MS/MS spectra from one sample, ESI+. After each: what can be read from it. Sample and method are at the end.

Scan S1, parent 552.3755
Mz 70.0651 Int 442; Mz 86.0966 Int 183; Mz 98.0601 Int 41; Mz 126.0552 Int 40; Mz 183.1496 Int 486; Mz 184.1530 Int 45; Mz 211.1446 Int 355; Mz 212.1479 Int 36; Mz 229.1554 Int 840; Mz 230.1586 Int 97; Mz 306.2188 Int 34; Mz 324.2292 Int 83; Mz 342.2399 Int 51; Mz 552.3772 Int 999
Ion C28H50N5O6+, likely [M+H]+ of C28H49N5O6; structure open. Elutes at 376 s.
Candidates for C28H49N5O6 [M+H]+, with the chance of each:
33% CC(C)CC(N)C(=O)N1CCCC1C(=O)NC(CC(C)C)C(=O)N1CCCC1C(=O)NC(CC(C)C)C(=O)O
10% CCC(C)C(N)C(=O)N1CCCC1C(=O)NC(C(=O)N1CCCC1C(=O)NC(C(=O)O)C(C)CC)C(C)CC (in silico)
57% none of these

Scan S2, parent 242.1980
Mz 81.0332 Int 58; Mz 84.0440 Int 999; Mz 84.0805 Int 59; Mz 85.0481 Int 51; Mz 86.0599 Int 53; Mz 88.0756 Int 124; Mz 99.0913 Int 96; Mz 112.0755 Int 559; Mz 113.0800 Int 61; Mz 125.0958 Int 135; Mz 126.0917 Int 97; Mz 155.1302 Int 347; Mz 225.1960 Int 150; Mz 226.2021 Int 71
By mass alone: 99.0913 C5H11N2+. Elutes at 543 s.

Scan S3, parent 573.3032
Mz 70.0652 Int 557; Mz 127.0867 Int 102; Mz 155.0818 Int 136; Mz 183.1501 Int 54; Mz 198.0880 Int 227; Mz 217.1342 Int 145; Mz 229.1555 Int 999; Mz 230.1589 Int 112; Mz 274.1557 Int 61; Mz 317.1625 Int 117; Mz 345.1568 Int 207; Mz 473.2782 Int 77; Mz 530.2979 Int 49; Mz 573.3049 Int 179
Ion C28H41N6O7+, likely [M+H]+ of C28H40N6O7; structure open. Elutes at 386 s.

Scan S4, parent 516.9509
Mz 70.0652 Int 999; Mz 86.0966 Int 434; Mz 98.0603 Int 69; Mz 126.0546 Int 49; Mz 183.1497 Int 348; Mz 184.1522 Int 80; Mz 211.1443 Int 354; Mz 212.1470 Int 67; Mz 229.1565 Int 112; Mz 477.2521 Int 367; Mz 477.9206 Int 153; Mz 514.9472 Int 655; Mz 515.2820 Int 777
By mass alone: 98.0603 C5H8NO+, 86.0966 C5H12N+, 70.0652 C4H8N+. Possible markers: 86.0966 (leucine or isoleucine immonium), 70.0652 (proline immonium). Elutes at 444 s.

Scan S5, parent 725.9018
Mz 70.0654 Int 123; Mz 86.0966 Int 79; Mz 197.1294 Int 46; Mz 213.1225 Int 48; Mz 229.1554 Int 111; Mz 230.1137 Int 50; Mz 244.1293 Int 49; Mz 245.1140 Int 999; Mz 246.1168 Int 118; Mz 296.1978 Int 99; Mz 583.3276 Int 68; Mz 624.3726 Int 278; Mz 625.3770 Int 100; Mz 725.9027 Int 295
By mass alone: 86.0966 C5H12N+, 70.0654 C4H8N+. Elutes at 413 s.

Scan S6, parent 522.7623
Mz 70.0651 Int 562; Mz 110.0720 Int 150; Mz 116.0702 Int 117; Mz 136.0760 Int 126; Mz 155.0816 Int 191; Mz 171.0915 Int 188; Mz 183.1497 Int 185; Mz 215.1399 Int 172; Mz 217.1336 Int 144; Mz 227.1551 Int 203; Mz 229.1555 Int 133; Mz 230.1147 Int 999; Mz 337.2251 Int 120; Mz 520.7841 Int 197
By mass alone: 171.0915 C11H11N2+, 155.0816 C7H11N2O2+, 136.0760 C8H10NO+, 116.0702 C5H10NO2+, 70.0651 C4H8N+. Possible markers: 70.0651 (proline immonium). Elutes at 387 s.

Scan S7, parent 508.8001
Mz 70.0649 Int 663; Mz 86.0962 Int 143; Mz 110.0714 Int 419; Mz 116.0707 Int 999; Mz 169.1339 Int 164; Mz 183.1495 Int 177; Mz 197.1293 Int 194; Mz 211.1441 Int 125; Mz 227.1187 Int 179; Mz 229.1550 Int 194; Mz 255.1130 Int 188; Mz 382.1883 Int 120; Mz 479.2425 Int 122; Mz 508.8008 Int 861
By mass alone: 169.1339 C9H17N2O+, 116.0707 C5H10NO2+, 86.0962 C5H12N+, 70.0649 C4H8N+. Possible markers: 70.0649 (proline immonium). Elutes at 412 s.

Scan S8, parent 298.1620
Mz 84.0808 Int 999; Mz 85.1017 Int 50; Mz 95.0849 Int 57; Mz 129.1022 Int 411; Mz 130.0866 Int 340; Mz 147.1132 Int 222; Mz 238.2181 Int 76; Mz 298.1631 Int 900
Best ion formula, uncertain: C13H25NNaO5+. This ion alone may not settle the call. Elutes at 429 s.

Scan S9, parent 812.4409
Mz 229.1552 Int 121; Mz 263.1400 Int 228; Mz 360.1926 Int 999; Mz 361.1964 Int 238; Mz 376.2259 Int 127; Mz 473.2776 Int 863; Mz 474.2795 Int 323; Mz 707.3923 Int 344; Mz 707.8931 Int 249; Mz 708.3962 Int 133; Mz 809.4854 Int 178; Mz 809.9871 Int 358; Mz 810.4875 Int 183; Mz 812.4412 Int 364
Unassigned. Elutes at 485 s.

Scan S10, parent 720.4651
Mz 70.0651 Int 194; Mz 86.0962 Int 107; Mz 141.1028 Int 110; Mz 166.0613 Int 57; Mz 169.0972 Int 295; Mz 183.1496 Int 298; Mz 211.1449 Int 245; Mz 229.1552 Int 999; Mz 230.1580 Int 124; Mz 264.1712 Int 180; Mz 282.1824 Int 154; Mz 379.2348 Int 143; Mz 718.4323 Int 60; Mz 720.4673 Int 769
Best ion formula, uncertain: C36H62N7O8+. Elutes at 406 s.

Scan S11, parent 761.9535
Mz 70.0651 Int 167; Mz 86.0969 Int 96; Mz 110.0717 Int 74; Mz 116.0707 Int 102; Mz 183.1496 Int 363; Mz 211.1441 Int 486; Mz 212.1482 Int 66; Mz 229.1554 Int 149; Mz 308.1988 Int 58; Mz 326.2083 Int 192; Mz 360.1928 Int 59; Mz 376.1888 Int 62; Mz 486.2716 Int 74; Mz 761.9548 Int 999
By mass alone: 116.0707 C5H10NO2+, 86.0969 C5H12N+, 70.0651 C4H8N+. Possible markers: 86.0969 (leucine or isoleucine immonium), 70.0651 (proline immonium). Elutes at 409 s.

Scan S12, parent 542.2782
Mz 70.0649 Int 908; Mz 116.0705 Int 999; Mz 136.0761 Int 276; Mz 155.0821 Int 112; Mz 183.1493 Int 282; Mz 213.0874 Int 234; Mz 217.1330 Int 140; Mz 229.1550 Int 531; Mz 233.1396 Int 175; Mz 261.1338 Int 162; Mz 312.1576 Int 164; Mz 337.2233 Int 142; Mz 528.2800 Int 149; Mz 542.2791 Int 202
By mass alone: 136.0761 C8H10NO+, 116.0705 C5H10NO2+, 70.0649 C4H8N+. Possible markers: 136.0761 (tyrosine immonium), 70.0649 (proline immonium). Elutes at 496 s.

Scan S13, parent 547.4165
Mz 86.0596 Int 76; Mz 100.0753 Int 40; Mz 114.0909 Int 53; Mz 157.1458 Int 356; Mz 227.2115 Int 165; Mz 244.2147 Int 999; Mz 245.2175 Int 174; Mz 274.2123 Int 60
Best ion formula, uncertain: C26H55N6O6+. Elutes at 551 s.
Candidates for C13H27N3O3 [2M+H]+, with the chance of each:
30% Fragin, CCCCCCCC(=O)NCC(C(C)C)[N+]([O-])=NO
70% none of these

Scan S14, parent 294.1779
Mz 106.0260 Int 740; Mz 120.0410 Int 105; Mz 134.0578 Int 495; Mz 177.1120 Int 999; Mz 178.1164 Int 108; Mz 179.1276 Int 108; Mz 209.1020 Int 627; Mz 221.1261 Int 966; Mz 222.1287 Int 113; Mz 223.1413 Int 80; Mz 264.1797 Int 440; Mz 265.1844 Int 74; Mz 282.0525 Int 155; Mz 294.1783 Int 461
Ion C13H25N3NaO3+, likely [M+Na]+ of C13H25N3O3; structure open. This ion alone may not settle the call. Elutes at 534 s.

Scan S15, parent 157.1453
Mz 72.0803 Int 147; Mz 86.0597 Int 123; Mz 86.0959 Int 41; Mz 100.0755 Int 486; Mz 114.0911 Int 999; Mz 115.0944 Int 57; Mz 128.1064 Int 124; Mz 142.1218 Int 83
By mass alone: 114.0911 C6H12NO+, 100.0755 C5H10NO+, 86.0597 C4H8NO+, 72.0803 C4H10N+. Elutes at 556 s.

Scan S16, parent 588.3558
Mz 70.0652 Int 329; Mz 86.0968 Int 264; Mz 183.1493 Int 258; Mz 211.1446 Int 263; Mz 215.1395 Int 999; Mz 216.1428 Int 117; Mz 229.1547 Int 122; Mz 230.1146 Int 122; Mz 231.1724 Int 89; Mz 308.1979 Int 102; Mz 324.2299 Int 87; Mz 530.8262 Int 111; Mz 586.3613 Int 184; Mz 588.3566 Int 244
By mass alone: 86.0968 C5H12N+, 70.0652 C4H8N+. Possible markers: 86.0968 (leucine or isoleucine immonium), 70.0652 (proline immonium). Elutes at 385 s.

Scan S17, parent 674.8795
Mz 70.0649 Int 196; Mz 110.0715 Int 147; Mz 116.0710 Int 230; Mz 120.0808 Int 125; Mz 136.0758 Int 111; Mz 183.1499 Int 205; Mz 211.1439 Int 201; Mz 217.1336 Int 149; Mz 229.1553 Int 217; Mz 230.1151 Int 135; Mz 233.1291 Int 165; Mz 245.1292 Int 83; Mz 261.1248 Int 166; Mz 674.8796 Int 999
By mass alone: 136.0758 C8H10NO+, 120.0808 C8H10N+, 116.0710 C5H10NO2+, 70.0649 C4H8N+. Possible markers: 136.0758 (tyrosine immonium), 120.0808 (phenylalanine immonium), 70.0649 (proline immonium). Elutes at 447 s.

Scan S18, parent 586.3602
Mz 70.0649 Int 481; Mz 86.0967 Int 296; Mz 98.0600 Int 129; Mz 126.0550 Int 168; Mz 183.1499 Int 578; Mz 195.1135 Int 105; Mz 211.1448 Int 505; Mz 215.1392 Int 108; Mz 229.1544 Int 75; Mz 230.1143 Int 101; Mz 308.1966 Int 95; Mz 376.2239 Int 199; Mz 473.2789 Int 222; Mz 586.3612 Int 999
Peaks explained: 473.2789 C30H37N2O3+, 183.1499 C10H19N2O+, 86.0967 C5H12N+, 70.0649 C4H8N+. [M+H]+ of C31H47N5O6; a weak lead is CC(C)CC(N)C(=O)NC(CC(C)C)C(=O)N1CCCC1C(=O)N1CCCC1C(=O)NC(Cc1ccccc1)C(=O)O or something close to it. Elutes at 372 s.

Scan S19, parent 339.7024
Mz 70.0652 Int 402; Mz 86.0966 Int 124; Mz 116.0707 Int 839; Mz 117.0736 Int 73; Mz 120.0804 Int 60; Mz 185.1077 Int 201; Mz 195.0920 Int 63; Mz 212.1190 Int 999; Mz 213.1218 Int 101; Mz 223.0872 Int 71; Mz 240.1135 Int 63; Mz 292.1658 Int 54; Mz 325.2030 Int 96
By mass alone: 120.0804 C8H10N+, 116.0707 C5H10NO2+, 86.0966 C5H12N+, 70.0652 C4H8N+. Possible markers: 70.0652 (proline immonium). Elutes at 413 s.

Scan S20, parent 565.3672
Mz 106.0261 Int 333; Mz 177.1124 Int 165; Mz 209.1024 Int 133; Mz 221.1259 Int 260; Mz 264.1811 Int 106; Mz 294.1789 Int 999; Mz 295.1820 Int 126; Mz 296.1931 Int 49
Best ion formula, uncertain: C26H50N6NaO6+. Elutes at 544 s.

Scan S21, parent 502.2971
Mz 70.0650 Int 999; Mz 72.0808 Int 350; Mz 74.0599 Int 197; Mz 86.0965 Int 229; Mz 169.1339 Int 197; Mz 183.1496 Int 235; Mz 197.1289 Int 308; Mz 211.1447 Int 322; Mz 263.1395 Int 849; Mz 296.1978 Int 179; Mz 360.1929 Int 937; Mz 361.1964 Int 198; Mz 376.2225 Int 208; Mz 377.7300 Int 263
By mass alone: 169.1339 C9H17N2O+, 86.0965 C5H12N+, 74.0599 C3H8NO+, 72.0808 C4H10N+, 70.0650 C4H8N+. Possible markers: 86.0965 (leucine or isoleucine immonium), 70.0650 (proline immonium). Elutes at 444 s.

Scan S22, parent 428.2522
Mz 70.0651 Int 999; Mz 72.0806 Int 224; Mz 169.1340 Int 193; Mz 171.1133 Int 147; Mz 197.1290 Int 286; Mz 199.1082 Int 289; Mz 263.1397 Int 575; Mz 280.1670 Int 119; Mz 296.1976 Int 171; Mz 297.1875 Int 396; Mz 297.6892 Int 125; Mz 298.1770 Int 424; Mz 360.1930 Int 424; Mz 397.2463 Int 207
By mass alone: 169.1340 C9H17N2O+, 72.0806 C4H10N+, 70.0651 C4H8N+. Possible markers: 70.0651 (proline immonium). Elutes at 368 s.

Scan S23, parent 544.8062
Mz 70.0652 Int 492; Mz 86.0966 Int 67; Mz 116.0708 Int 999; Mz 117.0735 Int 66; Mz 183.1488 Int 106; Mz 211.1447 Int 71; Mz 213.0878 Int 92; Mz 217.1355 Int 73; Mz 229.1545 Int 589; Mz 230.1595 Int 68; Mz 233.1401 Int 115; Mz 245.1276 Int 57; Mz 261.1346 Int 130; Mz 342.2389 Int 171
By mass alone: 116.0708 C5H10NO2+, 86.0966 C5H12N+, 70.0652 C4H8N+. Possible markers: 70.0652 (proline immonium). Elutes at 497 s.

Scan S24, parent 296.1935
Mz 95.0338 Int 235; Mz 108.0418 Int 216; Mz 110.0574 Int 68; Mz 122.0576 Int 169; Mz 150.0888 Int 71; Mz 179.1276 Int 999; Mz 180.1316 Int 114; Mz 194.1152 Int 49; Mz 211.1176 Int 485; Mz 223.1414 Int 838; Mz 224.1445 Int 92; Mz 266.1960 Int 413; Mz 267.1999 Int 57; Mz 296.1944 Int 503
Likely Fragin, CCCCCCCC(=O)NCC(C(C)C)[N+]([O-])=NO (C13H27N3O3, [M+Na]+). This ion alone may not settle the call. Elutes at 549 s.

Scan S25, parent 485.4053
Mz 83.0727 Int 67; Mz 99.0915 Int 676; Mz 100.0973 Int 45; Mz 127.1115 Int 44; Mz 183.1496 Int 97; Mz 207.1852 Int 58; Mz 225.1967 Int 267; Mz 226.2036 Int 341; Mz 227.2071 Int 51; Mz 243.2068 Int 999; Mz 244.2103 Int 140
Possibly a dimer of the ion at 243.2068. By mass alone: 99.0915 C5H11N2+. Ranked ion formulas (unconfirmed): C26H53N4O4+, score 0.40. Elutes at 530 s.

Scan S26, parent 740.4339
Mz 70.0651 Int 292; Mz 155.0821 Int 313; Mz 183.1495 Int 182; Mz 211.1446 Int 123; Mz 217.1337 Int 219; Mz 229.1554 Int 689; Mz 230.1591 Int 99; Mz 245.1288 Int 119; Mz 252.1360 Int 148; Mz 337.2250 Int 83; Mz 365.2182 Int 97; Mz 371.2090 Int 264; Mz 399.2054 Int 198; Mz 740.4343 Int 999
Main product ions: 399.2054 C26H27N2O2+, 217.1337 C13H17N2O+, 155.0821 C7H11N2O2+, 70.0651 C4H8N+. Best ion formula, uncertain: C38H58N7O8+. Elutes at 399 s.

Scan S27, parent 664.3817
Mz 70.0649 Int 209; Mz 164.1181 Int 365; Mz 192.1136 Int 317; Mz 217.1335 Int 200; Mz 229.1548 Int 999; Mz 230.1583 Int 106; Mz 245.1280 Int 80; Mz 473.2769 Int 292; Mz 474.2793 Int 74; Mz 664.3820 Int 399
Ion C35H50N7O6+, likely [M+H]+ of C35H49N7O6; structure open. Likely class: Carboxylic acids and derivatives. Elutes at 498 s.

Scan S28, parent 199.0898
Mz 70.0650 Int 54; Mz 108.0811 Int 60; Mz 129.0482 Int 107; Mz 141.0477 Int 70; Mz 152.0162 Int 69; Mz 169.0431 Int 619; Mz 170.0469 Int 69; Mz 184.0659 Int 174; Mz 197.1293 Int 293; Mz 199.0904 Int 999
Peaks explained: 169.0431 C7H9N2OS+, 129.0482 C5H9N2S+. Ion C9H15N2OS+, likely [M+H]+ of C9H14N2OS; structure open. Elutes at 463 s.

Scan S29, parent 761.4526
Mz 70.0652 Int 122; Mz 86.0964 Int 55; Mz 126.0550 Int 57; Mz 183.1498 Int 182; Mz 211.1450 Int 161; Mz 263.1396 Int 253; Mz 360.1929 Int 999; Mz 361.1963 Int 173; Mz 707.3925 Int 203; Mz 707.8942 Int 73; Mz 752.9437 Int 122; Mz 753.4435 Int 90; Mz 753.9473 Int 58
By mass alone: 126.0550 C6H8NO2+, 86.0964 C5H12N+, 70.0652 C4H8N+. Elutes at 438 s.

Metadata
Organism or sample type: Burkholderia
Mass spectrometer: impact
Medium: LB
Strain: Burkholderia cenocepacia K56-2
Time: 24 h
Extract: solid-phase extraction
Study: Burkholderia trimethoprim LB
Tags: Burkholderia, Trimethoprim
